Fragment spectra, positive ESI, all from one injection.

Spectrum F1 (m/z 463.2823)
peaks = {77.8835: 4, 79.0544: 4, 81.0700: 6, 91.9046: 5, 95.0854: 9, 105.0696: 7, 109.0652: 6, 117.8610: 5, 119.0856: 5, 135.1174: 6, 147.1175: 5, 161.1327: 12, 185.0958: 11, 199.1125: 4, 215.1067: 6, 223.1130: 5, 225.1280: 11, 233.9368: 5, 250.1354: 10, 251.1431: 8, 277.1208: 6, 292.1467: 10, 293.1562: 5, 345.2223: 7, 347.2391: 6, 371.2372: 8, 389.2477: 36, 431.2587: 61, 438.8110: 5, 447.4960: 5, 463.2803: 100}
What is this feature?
By mass alone: 161.1327 C12H17+, 105.0696 C8H9+, 95.0854 C7H11+. No formula scored well. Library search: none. Observed at 430 s.

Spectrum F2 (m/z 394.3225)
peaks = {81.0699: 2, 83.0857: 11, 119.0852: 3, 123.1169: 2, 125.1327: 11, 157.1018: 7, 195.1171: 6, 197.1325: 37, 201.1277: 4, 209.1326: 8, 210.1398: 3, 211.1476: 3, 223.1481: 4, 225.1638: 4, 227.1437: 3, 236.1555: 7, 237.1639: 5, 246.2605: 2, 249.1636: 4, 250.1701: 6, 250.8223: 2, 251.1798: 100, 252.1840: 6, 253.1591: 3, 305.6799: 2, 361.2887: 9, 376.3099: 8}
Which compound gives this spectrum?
By mass alone: 157.1018 C12H13+, 125.1327 C9H17+, 83.0857 C6H11+. Candidate ion formulas, none certain: C26H40N3+, score 0.50. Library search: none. Observed at 431 s.

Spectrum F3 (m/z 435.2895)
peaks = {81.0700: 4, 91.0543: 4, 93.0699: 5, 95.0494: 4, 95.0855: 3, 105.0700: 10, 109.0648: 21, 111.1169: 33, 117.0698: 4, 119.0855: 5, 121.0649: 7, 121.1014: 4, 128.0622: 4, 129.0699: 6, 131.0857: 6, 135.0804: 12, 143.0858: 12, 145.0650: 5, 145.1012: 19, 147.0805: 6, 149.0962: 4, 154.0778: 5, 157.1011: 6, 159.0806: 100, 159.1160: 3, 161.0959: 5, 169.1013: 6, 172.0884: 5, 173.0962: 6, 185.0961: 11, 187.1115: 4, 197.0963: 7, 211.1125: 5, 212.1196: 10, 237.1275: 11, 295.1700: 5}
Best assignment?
Fragments: 159.0806 C11H11O+, 145.1012 C11H13+, 143.0858 C11H11+, 135.0804 C9H11O+, 111.1169 C8H15+, 109.0648 C7H9O+. Ion formula probably C29H39O3+. Observed at 434 s.

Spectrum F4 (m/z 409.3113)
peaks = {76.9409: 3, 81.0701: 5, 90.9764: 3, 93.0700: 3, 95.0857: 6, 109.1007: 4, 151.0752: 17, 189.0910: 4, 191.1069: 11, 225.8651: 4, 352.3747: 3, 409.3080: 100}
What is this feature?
Candidate ion formulas, none certain: C28H41O2+, score 0.66. Under C28H41O2+: peaks explained: 191.1069 C12H15O2+, 189.0910 C12H13O2+, 151.0752 C9H11O2+, 109.1007 C8H13+, 95.0857 C7H11+, 81.0701 C6H9+. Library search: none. Observed at 445 s.

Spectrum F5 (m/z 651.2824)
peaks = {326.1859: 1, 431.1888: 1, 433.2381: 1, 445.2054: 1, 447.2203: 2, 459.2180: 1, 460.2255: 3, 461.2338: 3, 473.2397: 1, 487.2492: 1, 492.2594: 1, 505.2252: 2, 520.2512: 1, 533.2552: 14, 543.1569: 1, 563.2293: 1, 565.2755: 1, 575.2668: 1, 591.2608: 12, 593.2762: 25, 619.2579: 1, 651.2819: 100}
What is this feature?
Losses from the precursor: C2H4O2 to 591.2608. Candidate ion formulas, none certain: C40H40N2NaO5+, score 0.15. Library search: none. Observed at 445 s.

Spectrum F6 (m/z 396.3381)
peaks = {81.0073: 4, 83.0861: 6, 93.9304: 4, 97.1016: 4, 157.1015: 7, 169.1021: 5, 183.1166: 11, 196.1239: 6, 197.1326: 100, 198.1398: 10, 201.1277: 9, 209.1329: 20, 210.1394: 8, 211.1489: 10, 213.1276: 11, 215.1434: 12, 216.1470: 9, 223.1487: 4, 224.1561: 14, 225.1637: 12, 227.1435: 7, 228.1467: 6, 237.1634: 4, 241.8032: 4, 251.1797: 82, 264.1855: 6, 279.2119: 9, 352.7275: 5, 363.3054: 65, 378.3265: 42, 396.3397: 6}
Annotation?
Losses from the precursor: H2O to 378.3265. By mass alone: 157.1015 C12H13+, 83.0861 C6H11+. No formula scored well. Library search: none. Observed at 450 s.

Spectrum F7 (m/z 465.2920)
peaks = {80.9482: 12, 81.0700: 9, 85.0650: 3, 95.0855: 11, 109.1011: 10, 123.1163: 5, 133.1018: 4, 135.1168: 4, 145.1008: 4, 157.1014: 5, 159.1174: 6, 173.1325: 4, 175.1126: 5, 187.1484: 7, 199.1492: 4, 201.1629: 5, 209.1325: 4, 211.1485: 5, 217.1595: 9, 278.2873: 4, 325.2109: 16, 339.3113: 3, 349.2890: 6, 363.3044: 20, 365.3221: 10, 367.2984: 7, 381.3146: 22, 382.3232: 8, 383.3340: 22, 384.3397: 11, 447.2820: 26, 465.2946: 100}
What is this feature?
Losses from the precursor: H2O to 447.2820. By mass alone: 109.1011 C8H13+, 95.0855 C7H11+, 81.0700 C6H9+. No formula scored well. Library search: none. Observed at 451 s.

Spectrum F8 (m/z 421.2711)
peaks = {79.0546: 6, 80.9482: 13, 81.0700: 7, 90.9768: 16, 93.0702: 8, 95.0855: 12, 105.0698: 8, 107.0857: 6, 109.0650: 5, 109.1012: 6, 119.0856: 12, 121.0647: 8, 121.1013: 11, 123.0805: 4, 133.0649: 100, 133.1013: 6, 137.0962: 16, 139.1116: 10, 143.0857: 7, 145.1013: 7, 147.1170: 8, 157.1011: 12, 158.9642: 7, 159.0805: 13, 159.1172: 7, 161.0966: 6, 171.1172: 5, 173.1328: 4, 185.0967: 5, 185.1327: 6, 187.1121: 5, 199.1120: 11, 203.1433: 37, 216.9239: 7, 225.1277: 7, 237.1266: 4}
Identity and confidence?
By mass alone: 157.1011 C12H13+, 137.0962 C9H13O+, 119.0856 C9H11+. Candidate ion formulas, none certain: C21H42O6P+, score 0.41; C23H37N2O5+, score 0.14. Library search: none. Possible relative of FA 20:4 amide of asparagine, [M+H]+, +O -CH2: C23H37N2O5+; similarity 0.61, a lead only. Observed at 455 s.

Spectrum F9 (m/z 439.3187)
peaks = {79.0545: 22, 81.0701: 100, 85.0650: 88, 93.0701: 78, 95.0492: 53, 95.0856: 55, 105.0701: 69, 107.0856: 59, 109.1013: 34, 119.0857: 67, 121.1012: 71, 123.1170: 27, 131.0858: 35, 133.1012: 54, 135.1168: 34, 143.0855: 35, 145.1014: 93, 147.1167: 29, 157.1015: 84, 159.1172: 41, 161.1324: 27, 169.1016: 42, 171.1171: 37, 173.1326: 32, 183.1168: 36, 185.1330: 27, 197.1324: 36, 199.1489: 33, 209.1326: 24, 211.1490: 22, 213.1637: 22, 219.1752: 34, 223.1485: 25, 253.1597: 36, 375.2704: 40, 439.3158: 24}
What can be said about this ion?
Fragment formulas: 157.1015 C12H13+, 145.1014 C11H13+, 85.0650 C5H9O+, 81.0701 C6H9+. Ion formula probably C27H44NaO3+. Class: Steroids and steroid derivatives. Observed at 458 s.
Possible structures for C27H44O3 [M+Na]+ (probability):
Secalciferol, C=C1CCC(O)CC1=CC=C1CCCC2(C)C1CCC2C(C)CCC(O)C(C)(C)O (25%)
Calcitriol, C=C1C(=CC=C2CCCC3(C)C2CCC3C(C)CCCC(C)(C)O)CC(O)CC1O (10%)
Tacalcitol, C=C1C(=CC=C2CCCC3(C)C2CCC3C(C)CCC(O)C(C)C)CC(O)CC1O (4%)
none of these (61%)

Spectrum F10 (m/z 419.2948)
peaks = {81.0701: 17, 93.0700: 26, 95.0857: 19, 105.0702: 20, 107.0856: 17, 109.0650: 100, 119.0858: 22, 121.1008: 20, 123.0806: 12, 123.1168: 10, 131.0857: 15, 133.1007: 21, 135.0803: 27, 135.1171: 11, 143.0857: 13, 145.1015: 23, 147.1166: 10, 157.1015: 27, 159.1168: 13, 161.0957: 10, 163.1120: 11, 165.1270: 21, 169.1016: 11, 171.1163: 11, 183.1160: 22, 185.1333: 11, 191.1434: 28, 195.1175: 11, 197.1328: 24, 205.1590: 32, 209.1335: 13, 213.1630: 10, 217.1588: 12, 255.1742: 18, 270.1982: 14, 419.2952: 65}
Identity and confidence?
Assigned ions: 205.1590 C14H21O+, 191.1434 C13H19O+, 109.0650 C7H9O+. Ion formula probably C29H39O2+. Observed at 461 s.

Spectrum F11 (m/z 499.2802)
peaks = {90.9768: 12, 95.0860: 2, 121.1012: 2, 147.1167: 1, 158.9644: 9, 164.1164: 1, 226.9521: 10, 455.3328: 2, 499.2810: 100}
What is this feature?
By mass alone: 147.1167 C11H15+, 95.0860 C7H11+. No formula scored well. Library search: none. Observed at 463 s.

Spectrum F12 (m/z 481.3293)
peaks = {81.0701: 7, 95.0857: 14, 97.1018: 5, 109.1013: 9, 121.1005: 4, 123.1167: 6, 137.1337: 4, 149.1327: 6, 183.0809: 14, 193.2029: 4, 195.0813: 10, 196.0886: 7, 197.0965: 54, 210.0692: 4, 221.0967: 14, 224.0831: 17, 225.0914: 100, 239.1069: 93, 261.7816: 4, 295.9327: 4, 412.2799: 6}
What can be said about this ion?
By mass alone: 109.1013 C8H13+, 95.0857 C7H11+, 81.0701 C6H9+. Candidate ion formulas, none certain: C24H50O7P+, score 0.35. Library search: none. Observed at 464 s.

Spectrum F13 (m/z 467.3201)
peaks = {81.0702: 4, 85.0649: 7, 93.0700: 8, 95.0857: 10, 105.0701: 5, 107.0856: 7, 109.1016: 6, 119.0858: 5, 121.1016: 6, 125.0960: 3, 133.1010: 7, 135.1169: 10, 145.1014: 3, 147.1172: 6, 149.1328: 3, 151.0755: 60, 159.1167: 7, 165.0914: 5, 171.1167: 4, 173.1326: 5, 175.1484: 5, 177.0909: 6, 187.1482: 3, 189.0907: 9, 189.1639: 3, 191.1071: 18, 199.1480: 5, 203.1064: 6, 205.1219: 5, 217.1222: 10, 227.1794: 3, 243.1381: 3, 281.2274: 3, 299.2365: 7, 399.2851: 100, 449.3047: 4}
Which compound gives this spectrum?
By mass alone: 135.1169 C10H15+, 95.0857 C7H11+, 93.0700 C7H9+. No formula scored well. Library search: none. Observed at 467 s.

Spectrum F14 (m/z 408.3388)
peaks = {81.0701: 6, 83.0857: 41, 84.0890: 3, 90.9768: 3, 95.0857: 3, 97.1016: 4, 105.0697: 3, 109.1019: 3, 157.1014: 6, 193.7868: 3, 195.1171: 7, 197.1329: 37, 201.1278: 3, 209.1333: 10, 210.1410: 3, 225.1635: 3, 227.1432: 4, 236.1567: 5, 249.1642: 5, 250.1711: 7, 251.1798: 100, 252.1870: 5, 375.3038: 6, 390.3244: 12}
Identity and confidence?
By mass alone: 157.1014 C12H13+, 83.0857 C6H11+, 81.0701 C6H9+. Candidate ion formulas, none certain: C27H42N3+, score 0.09. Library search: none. Observed at 467 s.

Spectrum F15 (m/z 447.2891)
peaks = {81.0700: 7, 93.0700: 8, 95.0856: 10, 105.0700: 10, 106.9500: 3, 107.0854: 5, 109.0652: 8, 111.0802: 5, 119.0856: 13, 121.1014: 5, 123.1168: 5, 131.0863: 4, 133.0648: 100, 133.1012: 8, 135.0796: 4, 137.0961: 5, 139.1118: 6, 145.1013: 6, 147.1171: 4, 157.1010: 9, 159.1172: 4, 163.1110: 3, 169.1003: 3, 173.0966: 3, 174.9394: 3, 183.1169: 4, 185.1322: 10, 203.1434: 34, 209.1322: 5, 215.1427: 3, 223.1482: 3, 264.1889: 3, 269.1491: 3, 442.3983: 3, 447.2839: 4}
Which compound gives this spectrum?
Candidate ion formulas, none certain: C30H39O3+, score 0.77. Under C30H39O3+: fragment formulas: 203.1434 C14H19O+, 185.1322 C14H17+, 133.0648 C9H9O+, 119.0856 C9H11+, 105.0700 C8H9+, 95.0856 C7H11+. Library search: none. Observed at 469 s.

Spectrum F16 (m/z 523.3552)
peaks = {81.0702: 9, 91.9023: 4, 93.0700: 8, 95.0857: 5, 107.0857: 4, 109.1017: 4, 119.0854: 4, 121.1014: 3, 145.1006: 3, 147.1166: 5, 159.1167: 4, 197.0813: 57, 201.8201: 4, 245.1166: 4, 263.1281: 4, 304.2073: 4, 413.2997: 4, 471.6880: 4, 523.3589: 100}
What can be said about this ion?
By mass alone: 147.1166 C11H15+, 93.0700 C7H9+, 81.0702 C6H9+. Candidate ion formulas, none certain: C32H47N2O4+, score 0.09. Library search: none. Observed at 478 s.

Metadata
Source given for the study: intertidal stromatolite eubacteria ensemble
MS platform: Q Exactive
Preparation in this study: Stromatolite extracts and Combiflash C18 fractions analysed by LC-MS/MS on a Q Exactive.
Setting: intertidal pool
Project: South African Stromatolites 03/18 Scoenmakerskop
